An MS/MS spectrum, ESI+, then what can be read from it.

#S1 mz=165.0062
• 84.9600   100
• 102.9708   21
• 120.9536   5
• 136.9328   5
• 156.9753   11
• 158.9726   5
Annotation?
Likely inorganic or metal-containing ion. Eluted at 12 s.

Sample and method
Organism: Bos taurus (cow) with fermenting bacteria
Mass spectrometer: maXis
Preparation in this study: Ethanol-water extraction (FoodOmics protocol); C18 reverse-phase UHPLC, Bruker maXis Impact HD, ESI positive, MS and MS/MS; sulfadimethoxine internal standard.
Run details: brand: homemade (Horizon milk+Kroger yogurt); method: C18 reverse phase, positive ESI, maXis Impact; extract: ethanol-water (19:1); material: milk with yogurt culture
Study: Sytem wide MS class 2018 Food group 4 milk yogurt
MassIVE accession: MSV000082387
